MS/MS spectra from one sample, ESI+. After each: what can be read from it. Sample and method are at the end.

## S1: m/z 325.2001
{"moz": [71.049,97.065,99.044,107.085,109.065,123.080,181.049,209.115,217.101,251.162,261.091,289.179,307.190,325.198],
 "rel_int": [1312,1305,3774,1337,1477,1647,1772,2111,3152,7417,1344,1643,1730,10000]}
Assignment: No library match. Formula: undetermined. Mass differences fit H2O to 307.190, 2 H2O to 289.179. By mass alone: 123.080 C8H11O+, 109.065 C7H9O+, 107.085 C8H11+, 99.044 C5H7O2+, 97.065 C6H9O+, 71.049 C4H7O+. Elutes at 3.9 min.

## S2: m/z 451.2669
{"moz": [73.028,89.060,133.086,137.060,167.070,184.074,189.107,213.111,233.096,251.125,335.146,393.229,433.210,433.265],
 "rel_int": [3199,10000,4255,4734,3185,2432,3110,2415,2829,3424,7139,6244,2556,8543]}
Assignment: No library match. Formula: undetermined. By mass alone: 133.086 C6H13O3+, 89.060 C4H9O2+, 73.028 C3H5O2+. Possible markers: 133.086 (polyethylene glycol unit), 89.060 (polyethylene glycol unit). Elutes at 3.9 min.

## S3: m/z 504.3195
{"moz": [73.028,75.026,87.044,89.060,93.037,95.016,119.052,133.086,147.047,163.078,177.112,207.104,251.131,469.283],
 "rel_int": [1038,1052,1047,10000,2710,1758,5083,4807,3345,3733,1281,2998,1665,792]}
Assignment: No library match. Formula: undetermined. By mass alone: 133.086 C6H13O3+, 89.060 C4H9O2+, 87.044 C4H7O2+, 73.028 C3H5O2+. Possible markers: 133.086 (polyethylene glycol unit), 89.060 (polyethylene glycol unit). Elutes at 4.0 min.

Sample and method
Source given for the study: built environment
MS platform: Q Exactive
Surface location: floor_addIfOfficeOrLab
Method: C18 positive ESI Q Exactive Plus
Extract: 50% ethanol
Setting: teaching building
Material: metal surface swab
Study: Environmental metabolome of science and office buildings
